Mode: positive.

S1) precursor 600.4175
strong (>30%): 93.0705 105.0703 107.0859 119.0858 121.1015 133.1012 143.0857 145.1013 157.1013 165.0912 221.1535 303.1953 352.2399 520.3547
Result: Fragments with one fitting formula: 165.0912 C10H13O2+, 157.1013 C12H13+, 145.1013 C11H13+, 143.0857 C11H11+, 133.1012 C10H13+, 121.1015 C9H13+, 119.0858 C9H11+, 107.0859 C8H11+, 105.0703 C8H9+, 93.0705 C7H9+. Tentative formulas, best first: C36H59NO4P+ (score 0.16, explains 92%). Energy setting: 27.5.

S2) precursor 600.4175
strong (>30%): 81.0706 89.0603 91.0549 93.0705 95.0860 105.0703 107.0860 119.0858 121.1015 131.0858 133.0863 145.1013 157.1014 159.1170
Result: Fragments with one fitting formula: 159.1170 C12H15+, 157.1014 C12H13+, 145.1013 C11H13+, 133.0863 C6H13O3+, 131.0858 C10H11+, 121.1015 C9H13+, 119.0858 C9H11+, 107.0860 C8H11+, 105.0703 C8H9+, 95.0860 C7H11+, 89.0603 C4H9O2+. Energy setting: 27.5.

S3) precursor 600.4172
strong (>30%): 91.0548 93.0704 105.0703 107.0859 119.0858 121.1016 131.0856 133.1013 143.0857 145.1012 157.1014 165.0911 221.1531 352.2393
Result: Fragments with one fitting formula: 157.1014 C12H13+, 145.1012 C11H13+, 143.0857 C11H11+, 133.1013 C10H13+, 131.0856 C10H11+, 121.1016 C9H13+, 119.0858 C9H11+, 107.0859 C8H11+, 105.0703 C8H9+, 93.0704 C7H9+, 91.0548 C7H7+. Energy setting: 27.5.

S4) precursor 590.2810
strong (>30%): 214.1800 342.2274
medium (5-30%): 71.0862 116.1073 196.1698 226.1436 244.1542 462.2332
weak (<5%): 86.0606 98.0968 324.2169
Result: Tentative formulas, best first: C27H44NO13+ (score 0.82, explains 87%). Assuming C27H44NO13+: fragment formulas: 462.2332 C21H36NO10+, 342.2274 C18H32NO5+, 324.2169 C18H30NO4+, 244.1542 C12H22NO4+, 226.1436 C12H20NO3+, 214.1800 C12H24NO2+, 196.1698 C12H22NO+, 71.0862 C5H11+. Energy setting: 27.5.

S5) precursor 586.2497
strong (>30%): 149.0598 [C9H9O2+] 209.0808 [C11H13O4+]
medium (5-30%): 91.0548 [C7H7+] 93.0341 [C6H5O+] 106.0417 [C7H6O+•] 121.0651 [C8H9O+] 125.0597 [C7H9O2+] 153.0909 [C9H13O2+] 161.0598 [C10H9O2+] 167.0704 [C9H11O3+] 177.0548 [C10H9O3+] 181.0858 [C10H13O3+] 191.0701 [C11H11O3+] 193.0858 [C11H13O3+]
Result: Tentatively Citrusin B, COc1cc(C(O)C(CO)Oc2c(OC)cc(C=CCO)cc2OC)ccc1OC1OC(CO)C(O)C(O)C1O or a related isomer (C27H36O13, [M+NH4]+). (p = 0.52). Energy setting: 27.5.
Ranked candidates for C27H36O13 [M+NH4]+: 0.29 Citrusin B, COc1cc(C(O)C(CO)Oc2c(OC)cc(C=CCO)cc2OC)ccc1OC1OC(CO)C(O)C(O)C1O | 0.11 Guaiacylglycerol beta-sinapyl ether 7-O-glucoside, COc1cc(C(OC2OC(CO)C(O)C(O)C2O)C(CO)Oc2c(OC)cc(C=CCO)cc2OC)ccc1O | 0.03 COc1cc(C(O)C(CO)Oc2c(OC)cc(C=CCOC3OC(CO)C(O)C(O)C3O)cc2OC)ccc1O | 0.57 not listed

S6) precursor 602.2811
strong (>30%): 167.0703 [C9H11O3+]
medium (5-30%): 107.0496 [C7H7O+] 131.0494 [C9H7O+] 161.0598 [C10H9O2+] 163.0754 [C10H11O2+] 193.0859 [C11H13O3+] 355.1540 387.1799 405.1909 [C22H29O7+]
weak (<5%): 105.0703 123.0443 [C7H7O2+] 133.0648 [C9H9O+] 181.0859 233.1169
Result: Tentatively COc1cc(CC(CO)C(COC2OC(CO)C(O)C(O)C2O)Cc2cc(OC)c(O)c(OC)c2)cc(OC)c1O or a related isomer (C28H40O13, [M+NH4]+). Class: Lignan glycosides. (p = 0.51). Energy setting: 27.5.
Ranked candidates for C28H40O13 [M+NH4]+: 0.23 COc1cc(CC(CO)C(COC2OC(CO)C(O)C(O)C2O)Cc2cc(OC)c(O)c(OC)c2)cc(OC)c1O | 0.04 COCC(Cc1cc(OC)c(O)c(OC)c1)C(COC1OC(CO)C(O)C(O)C1O)Cc1cc(O)c(O)c(OC)c1 | 0.03 COc1cc(CC(CO)C(CO)Cc2cc(OC)c(OC3OC(CO)C(O)C(O)C3O)c(OC)c2)cc(OC)c1O | 0.70 not listed

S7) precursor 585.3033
strong (>30%): 585.3021 [precursor]
medium (5-30%): 555.2562 [C29H40NaO9+ (C2H6 lost)]
weak (<5%): 167.0706 [C9H11O3+] 196.0726 499.2659 [C27H40NaO7+ (C4H6O2 lost)] 527.2631 556.2598 570.2789
Result: Ion formula probably C31H46NaO9+. (p = 0.64). Energy setting: 27.5.

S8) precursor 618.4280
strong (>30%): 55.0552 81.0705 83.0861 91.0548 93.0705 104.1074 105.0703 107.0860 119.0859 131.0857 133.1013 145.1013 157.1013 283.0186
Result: Fragments with one fitting formula: 157.1013 C12H13+, 145.1013 C11H13+, 133.1013 C10H13+, 131.0857 C10H11+, 119.0859 C9H11+, 107.0860 C8H11+, 105.0703 C8H9+, 104.1074 C5H14NO+, 93.0705 C7H9+, 91.0548 C7H7+, 83.0861 C6H11+. Tentative formulas, best first: C36H61NO5P+ (score 0.11, explains 90%). Energy setting: 27.5.

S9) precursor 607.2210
strong (>30%): 315.1047 [C12H20NaO8+]
Result: Ion formula probably C24H40NaO16+. (p = 0.64). Energy setting: 27.5.

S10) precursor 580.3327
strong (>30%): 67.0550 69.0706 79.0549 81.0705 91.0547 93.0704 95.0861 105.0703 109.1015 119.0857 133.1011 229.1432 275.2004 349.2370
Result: Fragments with one fitting formula: 133.1011 C10H13+, 119.0857 C9H11+, 109.1015 C8H13+, 105.0703 C8H9+, 95.0861 C7H11+, 93.0704 C7H9+, 91.0547 C7H7+. Energy setting: 27.5.

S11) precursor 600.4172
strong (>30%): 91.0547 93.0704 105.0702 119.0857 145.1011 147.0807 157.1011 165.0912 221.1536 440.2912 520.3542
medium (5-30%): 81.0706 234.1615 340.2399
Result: Fragments with one fitting formula: 165.0912 C10H13O2+, 157.1011 C12H13+, 145.1011 C11H13+, 119.0857 C9H11+, 105.0702 C8H9+, 93.0704 C7H9+, 91.0547 C7H7+. Tentative formulas, best first: C36H59NO4P+ (score 0.14, explains 96%). Energy setting: 27.5.

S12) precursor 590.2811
strong (>30%): 226.1440 [C12H20NO3+] 244.1545 [C12H22NO4+] 342.2278 [C18H32NO5+]
medium (5-30%): 71.0863 [C5H11+] 86.0607 [C4H8NO+] 98.0969 [C6H12N+] 111.0446 [C6H7O2+] 116.1074 [C6H14NO+] 127.0393 [C6H7O3+] 142.0863 [C7H12NO2+] 208.1334 [C12H18NO2+] 214.1800 [C12H24NO2+] 492.2084 [C21H34NO12+ (C6H10O lost)] 590.2810 [precursor]
Result: Ion formula probably C27H44NO13+. (p = 0.81). Energy setting: 27.5.

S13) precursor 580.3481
strong (>30%): 137.0597 [C8H9O2+] 167.0703 [C9H11O3+] 168.0417 [C8H8O4+•] 183.0652 [C9H11O4+] 197.0808 [C10H13O4+] 209.0807 [C11H13O4+] 213.0752 [C10H13O5+] 499.2690 [C29H39O7+ (C2H11NO2 lost)]
medium (5-30%): 153.0549 [C8H9O3+] 167.0341 [C8H7O4+] 169.0497 [C8H9O4+] 182.0576 [C9H10O4+•] 467.2432 [C28H35O6+] 531.2952 [C30H43O8+ (CH7NO lost)]
Result: Ion formula probably C31H50NO9+. (p = 0.65). Energy setting: 27.5.

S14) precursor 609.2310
strong (>30%): 609.2301 [precursor]
medium (5-30%): 159.0417 [C8H8NaO2+] 412.1497 [C21H25NaO7+•]
weak (<5%): 55.0550 [C4H7+] 91.0582 142.9348 204.0403 205.0479 [C9H10NaO4+] 239.0937 245.0791 [C12H14NaO4+] 355.0701 379.1164 [C20H20NaO6+] 397.1257 [C20H22NaO7+] 413.1559
Result: Tentatively COc1cc(CC2COC(c3cc(OC)c(OC(CO)C(O)c4ccc(O)c(OC)c4)c(OC)c3)C2CO)ccc1O or a related isomer (C31H38O11, [M+Na]+). (p = 0.51). Energy setting: 27.5.
Ranked candidates for C31H38O11 [M+Na]+: 0.25 COc1cc(CC2COC(c3cc(OC)c(OC(CO)C(O)c4ccc(O)c(OC)c4)c(OC)c3)C2CO)ccc1O | 0.24 COc1cc(C(O)C(CO)Oc2c(OC)cc(C3Oc4c(OC)cc(CCCO)cc4C3CO)cc2OC)ccc1O | 0.51 not listed

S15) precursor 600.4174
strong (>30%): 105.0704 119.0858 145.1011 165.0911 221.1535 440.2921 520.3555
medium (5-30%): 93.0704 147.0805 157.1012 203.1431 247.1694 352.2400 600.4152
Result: Fragments with one fitting formula: 165.0911 C10H13O2+, 157.1012 C12H13+, 145.1011 C11H13+, 119.0858 C9H11+, 105.0704 C8H9+, 93.0704 C7H9+. Tentative formulas, best first: C36H59NO4P+ (score 0.19, explains 100%). Energy setting: 27.5.

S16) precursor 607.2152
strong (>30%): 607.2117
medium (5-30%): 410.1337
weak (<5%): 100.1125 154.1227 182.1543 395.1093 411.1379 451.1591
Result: Fragments with one fitting formula: 154.1227 C9H16NO+, 100.1125 C6H14N+. Energy setting: 27.5.

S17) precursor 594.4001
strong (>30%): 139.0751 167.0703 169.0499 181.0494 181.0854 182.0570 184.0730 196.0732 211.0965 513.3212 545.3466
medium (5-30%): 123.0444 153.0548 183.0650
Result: Tentative formulas, best first: C33H56NO8+ (score 0.83, explains 95%). Assuming C33H56NO8+: fragment formulas: 545.3466 C32H49O7+, 513.3212 C31H45O6+, 211.0965 C11H15O4+, 183.0650 C9H11O4+, 181.0854 C10H13O3+, 181.0494 C9H9O4+, 169.0499 C8H9O4+, 167.0703 C9H11O3+, 153.0548 C8H9O3+, 139.0751 C8H11O2+, 123.0444 C7H7O2+. Energy setting: 27.5.

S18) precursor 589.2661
strong (>30%): 148.0757 [C9H10NO+] 243.1129 [C14H15N2O2+] 255.1129 [C15H15N2O2+] 285.1235 [C16H17N2O3+] 301.1182 [C16H17N2O4+] 303.1340 [C16H19N2O4+]
medium (5-30%): 94.0656 [C6H8N+] 122.0603 [C7H8NO+] 140.0706 [C7H10NO2+] 198.0914 [C13H12NO+] 215.1180 [C13H15N2O+] 227.1183 [C14H15N2O+] 287.1391 [C16H19N2O3+] 448.1863 [C25H26N3O5+]
Result: Likely formula C32H36N4O7 ([M+H]+, ion C32H37N4O7+). (p = 0.85). Energy setting: 27.5.

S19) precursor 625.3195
strong (>30%): 625.3184 [precursor]
medium (5-30%): 67.0550 [C5H7+] 79.0549 [C6H7+] 81.0341 [C5H5O+] 81.0705 [C6H9+] 85.0290 [C4H5O2+] 91.0547 [C7H7+] 93.0704 [C7H9+] 109.1015 [C8H13+] 269.1742 [C15H25O4+] 413.1744 453.2093 [C21H34NaO9+] 463.3530 607.3469
Result: Ion formula probably C30H50NaO12+. (p = 0.65). Energy setting: 27.5.

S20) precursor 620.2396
strong (>30%): 71.0499 [C4H7O+] 85.0291 [C4H5O2+] 129.0548 [C6H9O3+]
medium (5-30%): 69.0343 [C4H5O+] 73.0292 [C3H5O2+] 83.0498 [C5H7O+] 97.0289 [C5H5O2+] 111.0445 [C6H7O2+] 115.0393 [C5H7O3+] 127.0391 [C6H7O3+] 133.0497 [C5H9O4+] 145.0495 [C6H9O4+] 147.0652 [C6H11O4+] 279.1076 [C11H19O8+]
Result: Ion formula probably C23H42NO18+. (p = 0.65). Energy setting: 27.5.

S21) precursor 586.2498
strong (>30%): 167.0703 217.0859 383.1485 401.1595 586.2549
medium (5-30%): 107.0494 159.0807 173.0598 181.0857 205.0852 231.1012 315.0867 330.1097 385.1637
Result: Fragments with one fitting formula: 107.0494 C7H7O+. Energy setting: 27.5.

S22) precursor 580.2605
strong (>30%): 181.0496 [C9H9O4+] 196.0731 [C10H12O4+•] 211.0965 [C11H15O4+] 295.1540 [C16H23O5+] 369.1907 [C19H29O7+]
medium (5-30%): 277.1433 [C16H21O4+]
weak (<5%): 182.0577 194.0577
Result: Ion formula probably C25H42NO14+. (p = 0.60). Energy setting: 27.5.

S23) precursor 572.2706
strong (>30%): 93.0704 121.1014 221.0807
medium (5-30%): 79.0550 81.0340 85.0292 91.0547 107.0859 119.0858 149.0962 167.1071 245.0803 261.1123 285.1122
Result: Tentative formulas, best first: C27H42NO12+ (score 0.85, explains 85%). Assuming C27H42NO12+: peaks explained: 285.1122 C17H17O4+, 261.1123 C15H17O4+, 245.0803 C14H13O4+, 221.0807 C12H13O4+, 167.1071 C10H15O2+, 149.0962 C10H13O+, 121.1014 C9H13+, 119.0858 C9H11+, 107.0859 C8H11+, 93.0704 C7H9+, 91.0547 C7H7+, 85.0292 C4H5O2+, 81.0340 C5H5O+, 79.0550 C6H7+. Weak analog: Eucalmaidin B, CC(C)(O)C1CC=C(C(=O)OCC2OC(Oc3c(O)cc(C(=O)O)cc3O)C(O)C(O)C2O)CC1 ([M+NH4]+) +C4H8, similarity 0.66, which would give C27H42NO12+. Energy setting: 27.5.

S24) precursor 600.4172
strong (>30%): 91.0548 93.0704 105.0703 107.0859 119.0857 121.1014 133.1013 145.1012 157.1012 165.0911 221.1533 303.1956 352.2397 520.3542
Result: Fragments with one fitting formula: 165.0911 C10H13O2+, 157.1012 C12H13+, 145.1012 C11H13+, 133.1013 C10H13+, 121.1014 C9H13+, 119.0857 C9H11+, 107.0859 C8H11+, 105.0703 C8H9+, 93.0704 C7H9+, 91.0548 C7H7+. Tentative formulas, best first: C36H59NO4P+ (score 0.13, explains 92%). Energy setting: 27.5.

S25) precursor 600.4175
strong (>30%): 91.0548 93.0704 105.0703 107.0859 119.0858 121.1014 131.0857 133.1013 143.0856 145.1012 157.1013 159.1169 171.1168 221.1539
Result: Fragments with one fitting formula: 171.1168 C13H15+, 159.1169 C12H15+, 157.1013 C12H13+, 145.1012 C11H13+, 143.0856 C11H11+, 133.1013 C10H13+, 131.0857 C10H11+, 121.1014 C9H13+, 119.0858 C9H11+, 107.0859 C8H11+, 105.0703 C8H9+, 93.0704 C7H9+, 91.0548 C7H7+. Tentative formulas, best first: C36H59NO4P+ (score 0.16, explains 96%). Energy setting: 27.5.

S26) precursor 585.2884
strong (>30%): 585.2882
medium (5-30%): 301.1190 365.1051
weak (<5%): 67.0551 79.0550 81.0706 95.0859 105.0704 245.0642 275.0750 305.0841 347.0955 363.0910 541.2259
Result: Fragments with one fitting formula: 105.0704 C8H9+, 95.0859 C7H11+. Energy setting: 27.5.

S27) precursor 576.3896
strong (>30%): 153.0550 [C8H9O3+] 166.0627 [C9H10O3+•] 167.0697 [C9H11O3+] 168.0418 [C8H8O4+•] 168.0782 [C9H12O3+•] 169.0495 [C8H9O4+] 181.0862 [C10H13O3+] 183.0657 [C9H11O4+] 183.1018 [C10H15O3+] 195.1013 [C11H15O3+] 499.3064 [C30H43O6+ (C3H11NO lost)] 531.3322 [C31H47O7+ (C2H7N lost)]
medium (5-30%): 123.0443 [C7H7O2+] 139.0756 [C8H11O2+]
Result: Ion formula probably C33H54NO7+. (p = 0.77). Energy setting: 27.5.

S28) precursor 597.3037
strong (>30%): 337.2735 [C21H37O3+]
medium (5-30%): 55.0551 [C4H7+] 57.0344 [C3H5O+] 67.0550 [C5H7+] 69.0707 [C5H9+] 79.0549 [C6H7+] 81.0705 [C6H9+] 83.0861 [C6H11+] 93.0705 [C7H9+] 95.0860 [C7H11+] 98.9848 [H4O4P+] 109.1016 [C8H13+]
weak (<5%): 91.0549 [C7H7+] 121.1014
Result: Tentatively the lipid LPI 18:2 (C27H49O12P, [M+H]+). (p = 0.65). Energy setting: 27.5.

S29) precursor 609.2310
strong (>30%): 609.2301 [precursor]
medium (5-30%): 159.0417 [C8H8NaO2+] 412.1497 [C21H25NaO7+•]
weak (<5%): 55.0550 [C4H7+] 91.0582 142.9348 204.0403 205.0479 [C9H10NaO4+] 239.0937 245.0791 [C12H14NaO4+] 355.0701 379.1164 [C20H20NaO6+] 397.1257 [C20H22NaO7+] 413.1559
Result: Tentatively COc1cc(CC2COC(c3cc(OC)c(OC(CO)C(O)c4ccc(O)c(OC)c4)c(OC)c3)C2CO)ccc1O or a related isomer (C31H38O11, [M+Na]+). (p = 0.51). Energy setting: 27.5.
Ranked candidates for C31H38O11 [M+Na]+: 0.25 COc1cc(CC2COC(c3cc(OC)c(OC(CO)C(O)c4ccc(O)c(OC)c4)c(OC)c3)C2CO)ccc1O | 0.24 COc1cc(C(O)C(CO)Oc2c(OC)cc(C3Oc4c(OC)cc(CCCO)cc4C3CO)cc2OC)ccc1O | 0.51 not listed

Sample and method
Source given for the study: Ardisia japonica
MS platform: Q Exactive
Title: Reference metabolome of Ardisia japonica, several tissues, redundant spectra removed
